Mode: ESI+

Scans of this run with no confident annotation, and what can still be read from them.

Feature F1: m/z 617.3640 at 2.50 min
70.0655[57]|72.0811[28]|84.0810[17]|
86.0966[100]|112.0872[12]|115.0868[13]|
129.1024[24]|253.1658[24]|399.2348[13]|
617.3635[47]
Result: C26H49N8O9+; most likely C26H48N8O9 as [M+H]+. No structure assigned. Estimated probability 0.75.
Peak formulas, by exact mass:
617.3635 precursor
129.1024 C6H13N2O+
115.0868 C5H11N2O+
112.0872 C5H10N3+
86.0966 C5H12N+
84.0810 C5H10N+
72.0811 C4H10N+
70.0655 C4H8N+

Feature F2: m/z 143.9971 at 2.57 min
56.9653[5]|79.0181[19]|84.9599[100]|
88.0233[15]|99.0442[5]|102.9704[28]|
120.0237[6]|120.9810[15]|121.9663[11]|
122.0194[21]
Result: Reads as inorganic or metal-containing ion. This scan alone may not settle the call. Estimated probability 0.78.

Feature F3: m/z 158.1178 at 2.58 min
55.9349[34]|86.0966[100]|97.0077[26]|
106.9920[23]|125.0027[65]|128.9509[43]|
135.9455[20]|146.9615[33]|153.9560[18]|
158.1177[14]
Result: The ion is C8H16NO2+. This scan alone may not settle the call. Some main peaks are unassigned, so the spectrum may be mixed.

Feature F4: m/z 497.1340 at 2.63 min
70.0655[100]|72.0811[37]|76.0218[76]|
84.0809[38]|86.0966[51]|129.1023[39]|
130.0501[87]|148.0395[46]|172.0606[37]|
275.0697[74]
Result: C20H25N4O9S+; most likely C20H24N4O9S as [M+H]+. No structure assigned. Estimated probability 0.82.
Peak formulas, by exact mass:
172.0606 C7H10NO4+
148.0395 C8H6NO2+
130.0501 C5H8NO3+
129.1023 C6H13N2O+
86.0966 C5H12N+
84.0809 C5H10N+
76.0218 C2H6NS+
72.0811 C4H10N+
70.0655 C4H8N+
Chance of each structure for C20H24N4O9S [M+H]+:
CC(=O)NC(CCC(=O)NC(CSC(=O)c1ccccc1NC=O)C(=O)NCC(=O)O)C(=O)O (in silico) 0.17
other 0.83

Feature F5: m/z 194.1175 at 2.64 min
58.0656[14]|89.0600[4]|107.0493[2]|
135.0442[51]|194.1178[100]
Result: Tentatively (4-carboxyphenyl)methyl-trimethylazanium, C[N+](C)(C)Cc1ccc(C(=O)O)cc1 (C11H16NO2, [M]+). Estimated probability 0.58.
Peak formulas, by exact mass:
194.1178 precursor
135.0442 C8H7O2+ (loss of C3H9N)
107.0493 C7H7O+ (loss of C4H9NO)
58.0656 C3H8N+
Chance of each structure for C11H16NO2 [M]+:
(4-carboxyphenyl)methyl-trimethylazanium, C[N+](C)(C)Cc1ccc(C(=O)O)cc1 0.58
(3-carboxyphenyl)methyl-trimethylazanium, C[N+](C)(C)Cc1cccc(C(=O)O)c1 0.06
other 0.36

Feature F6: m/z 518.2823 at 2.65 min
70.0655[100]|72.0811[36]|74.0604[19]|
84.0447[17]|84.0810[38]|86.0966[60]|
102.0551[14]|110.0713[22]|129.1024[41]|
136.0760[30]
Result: C22H40N5O9+; most likely C22H39N5O9 as [M+H]+. No structure assigned. This scan alone may not settle the call. Estimated probability 0.90.
Peak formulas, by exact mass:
136.0760 C8H10NO+
129.1024 C6H13N2O+
110.0713 C5H8N3+
102.0551 C4H8NO2+
86.0966 C5H12N+
84.0810 C5H10N+
84.0447 C4H6NO+
74.0604 C3H8NO+
72.0811 C4H10N+
70.0655 C4H8N+

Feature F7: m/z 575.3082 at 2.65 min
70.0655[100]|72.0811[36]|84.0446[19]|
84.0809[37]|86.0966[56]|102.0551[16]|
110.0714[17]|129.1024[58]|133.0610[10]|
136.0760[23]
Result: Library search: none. No confident formula. Fragments with one fitting formula: 136.0760 C8H10NO+, 129.1024 C6H13N2O+, 110.0714 C5H8N3+, 102.0551 C4H8NO2+, 86.0966 C5H12N+, 84.0809 C5H10N+, 84.0446 C4H6NO+, 72.0811 C4H10N+, 70.0655 C4H8N+.

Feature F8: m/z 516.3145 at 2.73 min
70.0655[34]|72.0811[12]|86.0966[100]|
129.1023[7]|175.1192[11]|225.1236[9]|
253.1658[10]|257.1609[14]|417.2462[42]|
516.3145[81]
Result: C22H42N7O7+; most likely C22H41N7O7 as [M+H]+. No structure assigned. Estimated probability 0.84.
Peak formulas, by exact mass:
516.3145 precursor
417.2462 C17H33N6O6+ (loss of C5H9NO)
257.1609 C11H21N4O3+
225.1236 C11H17N2O3+
175.1192 C6H15N4O2+
129.1023 C6H13N2O+
86.0966 C5H12N+
72.0811 C4H10N+
70.0655 C4H8N+

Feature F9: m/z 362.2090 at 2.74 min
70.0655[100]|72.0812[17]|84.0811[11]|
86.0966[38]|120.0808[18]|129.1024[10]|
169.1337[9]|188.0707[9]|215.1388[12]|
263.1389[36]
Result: C19H28N3O4+; most likely C19H27N3O4 as [M+H]+. No structure assigned. Estimated probability 0.77.
Peak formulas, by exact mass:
263.1389 C14H19N2O3+ (loss of C5H9NO)
215.1388 C10H19N2O3+
188.0707 C11H10NO2+
169.1337 C9H17N2O+
129.1024 C6H13N2O+
120.0808 C8H10N+
86.0966 C5H12N+
84.0811 C5H10N+
72.0812 C4H10N+
70.0655 C4H8N+
Chance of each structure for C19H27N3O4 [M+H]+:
Pro-Phe-Val, CC(C)C(NC(=O)C(Cc1ccccc1)NC(=O)C1CCCN1)C(=O)O 0.09
Phe-Pro-Val, CC(C)C(NC(=O)C1CCCN1C(=O)C(N)Cc1ccccc1)C(=O)O 0.03
other 0.88

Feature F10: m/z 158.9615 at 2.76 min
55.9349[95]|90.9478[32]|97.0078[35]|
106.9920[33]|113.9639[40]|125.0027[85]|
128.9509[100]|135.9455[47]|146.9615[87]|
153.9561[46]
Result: Reads as inorganic or metal-containing ion. Estimated probability 0.80.

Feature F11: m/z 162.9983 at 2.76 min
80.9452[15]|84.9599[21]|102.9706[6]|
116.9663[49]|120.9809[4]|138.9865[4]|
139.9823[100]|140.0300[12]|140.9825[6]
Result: Reads as inorganic or metal-containing ion. This scan alone may not settle the call. Estimated probability 0.78.

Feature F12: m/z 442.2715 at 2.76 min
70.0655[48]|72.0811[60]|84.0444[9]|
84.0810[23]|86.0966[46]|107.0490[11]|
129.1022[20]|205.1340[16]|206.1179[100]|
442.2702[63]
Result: C25H36N3O4+; most likely C25H35N3O4 as [M+H]+. No structure assigned. Estimated probability 0.84.
Peak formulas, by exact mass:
442.2702 precursor
206.1179 C12H16NO2+
205.1340 C12H17N2O+
129.1022 C6H13N2O+
107.0490 C7H7O+
86.0966 C5H12N+
84.0810 C5H10N+
84.0444 C4H6NO+
72.0811 C4H10N+
70.0655 C4H8N+
Chance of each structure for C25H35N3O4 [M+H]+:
NCCCCN(CCCNC(=O)CCc1ccc(O)cc1)C(=O)CCc1ccc(O)cc1 (in silico) 0.09
O=C(CCc1ccc(O)cc1)NCCCCNCCCNC(=O)CCc1ccc(O)cc1 (in silico) 0.05
other 0.86

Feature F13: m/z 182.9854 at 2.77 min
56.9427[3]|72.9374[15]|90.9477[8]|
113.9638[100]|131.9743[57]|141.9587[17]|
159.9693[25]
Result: Reads as inorganic or metal-containing ion. Estimated probability 0.80.

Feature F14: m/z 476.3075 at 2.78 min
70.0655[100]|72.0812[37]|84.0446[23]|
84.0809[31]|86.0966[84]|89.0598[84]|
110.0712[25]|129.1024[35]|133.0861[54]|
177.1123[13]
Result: Tentative composition C21H42N5O7+. Another ion of the same compound would help confirm this. Estimated probability 0.76.
Peak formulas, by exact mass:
177.1123 C8H17O4+
133.0861 C6H13O3+
129.1024 C6H13N2O+
110.0712 C5H8N3+
89.0598 C4H9O2+
86.0966 C5H12N+
84.0809 C5H10N+
84.0446 C4H6NO+
72.0812 C4H10N+
70.0655 C4H8N+

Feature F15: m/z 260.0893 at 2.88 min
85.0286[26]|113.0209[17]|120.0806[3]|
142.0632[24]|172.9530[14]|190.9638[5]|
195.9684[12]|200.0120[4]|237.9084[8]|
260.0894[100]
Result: [M+Na]+ of C12H15NO4; a weak lead is N-lactoyl-phenylalanine, CC(O)C(=O)NC(Cc1ccccc1)C(=O)O or something close to it. This scan alone may not settle the call. Estimated probability 0.66.
Peak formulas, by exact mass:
260.0894 precursor
142.0632 C8H9NNa+
120.0806 C8H10N+
113.0209 C3H6NaO3+
85.0286 C4H5O2+
Chance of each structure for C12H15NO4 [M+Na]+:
N-lactoyl-phenylalanine, CC(O)C(=O)NC(Cc1ccccc1)C(=O)O 0.41
2-(ethoxycarbonylamino)-3-phenylpropanoic acid, CCOC(=O)NC(Cc1ccccc1)C(=O)O 0.04
2-[(2-methoxyacetyl)amino]-3-phenylpropanoic acid, COCC(=O)NC(Cc1ccccc1)C(=O)O 0.03
3-hydroxypropionyl phenylalanine, O=C(CCO)NC(Cc1ccccc1)C(=O)O 0.03
other 0.49

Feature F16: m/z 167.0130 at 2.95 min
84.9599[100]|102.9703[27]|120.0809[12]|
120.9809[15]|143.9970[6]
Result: Reads as calcium adduct ion (CaC5H7N2O2+). Estimated probability 0.86.

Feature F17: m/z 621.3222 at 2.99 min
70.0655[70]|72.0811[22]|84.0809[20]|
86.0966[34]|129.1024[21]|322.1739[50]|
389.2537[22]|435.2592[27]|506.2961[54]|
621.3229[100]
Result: C27H46N6NaO9+; most likely C27H46N6O9 as [M+Na]+. No structure assigned. Likely class: Polypeptides. Estimated probability 0.89.
Peak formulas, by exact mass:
621.3229 precursor
129.1024 C6H13N2O+
86.0966 C5H12N+
84.0809 C5H10N+
72.0811 C4H10N+
70.0655 C4H8N+

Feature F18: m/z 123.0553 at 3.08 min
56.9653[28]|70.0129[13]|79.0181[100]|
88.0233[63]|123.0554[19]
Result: C6H7N2O+; most likely C6H6N2O as [M+H]+. No structure assigned.

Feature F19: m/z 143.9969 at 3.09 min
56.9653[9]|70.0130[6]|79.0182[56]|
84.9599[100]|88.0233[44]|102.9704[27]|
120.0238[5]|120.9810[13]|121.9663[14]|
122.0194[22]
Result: Reads as inorganic or metal-containing ion. This scan alone may not settle the call. Estimated probability 0.78.

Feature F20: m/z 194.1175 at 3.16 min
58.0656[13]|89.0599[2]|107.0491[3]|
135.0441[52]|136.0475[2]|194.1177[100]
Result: Tentatively (4-carboxyphenyl)methyl-trimethylazanium, C[N+](C)(C)Cc1ccc(C(=O)O)cc1 (C11H16NO2, [M]+). Estimated probability 0.58.
Peak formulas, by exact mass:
194.1177 precursor
135.0441 C8H7O2+ (loss of C3H9N)
107.0491 C7H7O+ (loss of C4H9NO)
58.0656 C3H8N+
Chance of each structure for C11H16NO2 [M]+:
(4-carboxyphenyl)methyl-trimethylazanium, C[N+](C)(C)Cc1ccc(C(=O)O)cc1 0.58
(3-carboxyphenyl)methyl-trimethylazanium, C[N+](C)(C)Cc1cccc(C(=O)O)c1 0.06
other 0.36

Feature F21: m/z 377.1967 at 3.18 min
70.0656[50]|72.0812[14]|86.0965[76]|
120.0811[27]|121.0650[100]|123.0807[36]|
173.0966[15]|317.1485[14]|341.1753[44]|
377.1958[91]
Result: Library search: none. Candidate ion formulas, none certain: C22H25N4O2+ (89% of fragment height). Neutral losses: 2 H2O to 341.1753. Fragments with one fitting formula: 123.0807 C8H11O+, 121.0650 C8H9O+, 120.0811 C8H10N+, 86.0965 C5H12N+, 72.0812 C4H10N+, 70.0656 C4H8N+.

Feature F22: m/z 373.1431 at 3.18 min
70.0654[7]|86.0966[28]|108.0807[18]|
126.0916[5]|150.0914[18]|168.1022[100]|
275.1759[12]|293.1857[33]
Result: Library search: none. Candidate ion formulas, none certain: C16H25N2O6S+ (98% of fragment height). Top candidate: [M+H]+ of C16H24N2O6S. If C16H25N2O6S+: assigned ions: 293.1857 C16H25N2O3+, 275.1759 C16H23N2O2+, 168.1022 C9H14NO2+, 150.0914 C9H12NO+, 126.0916 C7H12NO+, 108.0807 C7H10N+, 86.0966 C5H12N+, 70.0654 C4H8N+. Neutral losses: SO3 to 293.1857.

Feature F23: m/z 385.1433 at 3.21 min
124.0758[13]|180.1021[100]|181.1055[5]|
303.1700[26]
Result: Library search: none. Candidate ion formulas, none certain: C17H25N2O6S+ (93% of fragment height). Top candidate: [M+H]+ of C17H24N2O6S. If C17H25N2O6S+: peaks explained: 303.1700 C17H23N2O3+, 180.1021 C10H14NO2+, 124.0758 C7H10NO+.

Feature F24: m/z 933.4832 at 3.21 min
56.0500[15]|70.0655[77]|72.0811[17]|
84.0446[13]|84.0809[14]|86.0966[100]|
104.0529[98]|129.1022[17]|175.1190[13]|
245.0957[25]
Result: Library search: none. No confident formula. Fragments with one fitting formula: 86.0966 C5H12N+, 84.0809 C5H10N+, 84.0446 C4H6NO+, 72.0811 C4H10N+, 70.0655 C4H8N+, 56.0500 C3H6N+.

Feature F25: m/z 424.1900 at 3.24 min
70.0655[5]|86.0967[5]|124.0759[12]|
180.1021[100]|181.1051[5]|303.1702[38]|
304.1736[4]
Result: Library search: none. Candidate ion formulas, none certain: C20H30N3O5S+ (100% of fragment height). Top candidate: [M+H]+ of C20H29N3O5S. If C20H30N3O5S+: peaks explained: 303.1702 C17H23N2O3+, 180.1021 C10H14NO2+, 124.0759 C7H10NO+, 86.0967 C5H12N+, 70.0655 C4H8N+.

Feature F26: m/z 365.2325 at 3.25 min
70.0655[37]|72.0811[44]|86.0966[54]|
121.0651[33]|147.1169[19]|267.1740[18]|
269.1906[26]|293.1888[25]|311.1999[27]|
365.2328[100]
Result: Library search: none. No confident formula. Fragments with one fitting formula: 147.1169 C11H15+, 121.0651 C8H9O+, 86.0966 C5H12N+, 72.0811 C4H10N+, 70.0655 C4H8N+.

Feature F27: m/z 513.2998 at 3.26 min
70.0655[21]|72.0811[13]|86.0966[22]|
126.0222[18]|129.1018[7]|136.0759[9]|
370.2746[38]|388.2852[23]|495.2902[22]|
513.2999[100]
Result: Tentative composition C26H45N2O6S+. Estimated probability 0.56.
Peak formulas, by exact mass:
513.2999 precursor
495.2902 C26H43N2O5S+ (loss of H2O)
388.2852 C24H38NO3+
370.2746 C24H36NO2+
136.0759 C8H10NO+
129.1018 C6H13N2O+
126.0222 C2H8NO3S+
86.0966 C5H12N+
72.0811 C4H10N+
70.0655 C4H8N+

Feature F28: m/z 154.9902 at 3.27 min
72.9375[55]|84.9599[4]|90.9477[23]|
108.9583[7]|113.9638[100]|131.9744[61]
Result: Reads as inorganic or metal-containing ion. Estimated probability 0.80.

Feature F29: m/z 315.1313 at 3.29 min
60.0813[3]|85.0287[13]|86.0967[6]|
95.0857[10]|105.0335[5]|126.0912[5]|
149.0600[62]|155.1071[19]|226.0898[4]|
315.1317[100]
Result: C15H20N2NaO4+; most likely C15H20N2O4 as [M+Na]+. No structure assigned. Another ion of the same compound would help confirm this. Estimated probability 0.87.
Peak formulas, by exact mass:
315.1317 precursor
155.1071 C9H15O2+
149.0600 C9H9O2+
126.0912 C7H12NO+
105.0335 C7H5O+
95.0857 C7H11+
86.0967 C5H12N+
85.0287 C4H5O2+
60.0813 C3H10N+

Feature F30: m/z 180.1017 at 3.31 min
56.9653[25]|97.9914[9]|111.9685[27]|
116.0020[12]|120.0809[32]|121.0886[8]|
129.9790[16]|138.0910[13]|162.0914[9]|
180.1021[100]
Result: The ion is C10H14NO2+.

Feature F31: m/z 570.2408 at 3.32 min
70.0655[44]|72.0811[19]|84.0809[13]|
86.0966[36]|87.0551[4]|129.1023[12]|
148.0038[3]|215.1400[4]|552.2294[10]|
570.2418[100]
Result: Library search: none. Candidate ion formulas, none certain: C24H36N5O11+ (94% of fragment height). Neutral losses: H2O to 552.2294. Fragments with one fitting formula: 129.1023 C6H13N2O+, 87.0551 C3H7N2O+, 86.0966 C5H12N+, 84.0809 C5H10N+, 72.0811 C4H10N+, 70.0655 C4H8N+.

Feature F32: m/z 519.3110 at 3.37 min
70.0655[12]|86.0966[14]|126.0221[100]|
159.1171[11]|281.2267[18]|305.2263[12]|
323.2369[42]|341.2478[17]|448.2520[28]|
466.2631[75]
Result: C25H47N2O7S+; most likely C25H43NO7S as [M+NH4]+. No structure assigned. Likely class: Steroids and steroid derivatives. Estimated probability 0.74.
Peak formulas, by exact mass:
466.2631 C25H40NO5S+ (loss of 2 H2O + NH3)
448.2520 C25H38NO4S+ (loss of H9NO3)
341.2478 C23H33O2+
281.2267 C21H29+
159.1171 C12H15+
126.0221 C2H8NO3S+
86.0966 C5H12N+
70.0655 C4H8N+
Chance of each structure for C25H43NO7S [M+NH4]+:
CC(CC(=O)NCCS(=O)(=O)O)C1CCC2C3C(O)C(O)C4CC(O)CCC4(C)C3CCC12C (in silico) 0.10
CC(CC(=O)NCCS(=O)(=O)O)C1CCC2C3C(O)CC4CC(O)CCC4(C)C3CC(O)C12C 0.08
other 0.82

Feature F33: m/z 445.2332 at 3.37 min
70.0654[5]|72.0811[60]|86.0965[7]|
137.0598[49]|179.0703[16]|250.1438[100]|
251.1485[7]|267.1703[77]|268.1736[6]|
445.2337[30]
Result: Tentatively JBIR-94, COc1cc(CCC(=O)NCCCCNC(=O)CCc2ccc(O)c(OC)c2)ccc1O (C24H32N2O6, [M+H]+). Estimated probability 0.70.
Peak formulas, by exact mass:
445.2337 precursor
267.1703 C14H23N2O3+
250.1438 C14H20NO3+
179.0703 C10H11O3+
137.0598 C8H9O2+
86.0965 C5H12N+
72.0811 C4H10N+
70.0654 C4H8N+
Chance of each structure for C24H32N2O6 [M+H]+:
JBIR-94, COc1cc(CCC(=O)NCCCCNC(=O)CCc2ccc(O)c(OC)c2)ccc1O 0.70
other 0.30

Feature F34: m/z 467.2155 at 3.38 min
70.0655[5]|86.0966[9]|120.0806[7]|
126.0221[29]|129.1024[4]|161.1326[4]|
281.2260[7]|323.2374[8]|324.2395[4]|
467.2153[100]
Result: C24H32N2NaO6+; most likely C24H32N2O6 as [M+Na]+. No structure assigned. Another ion of the same compound would help confirm this. Estimated probability 0.75.
Peak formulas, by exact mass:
467.2153 precursor
323.2374 C23H31O+
281.2260 C21H29+
161.1326 C12H17+
129.1024 C6H13N2O+
120.0806 C8H10N+
86.0966 C5H12N+
70.0655 C4H8N+
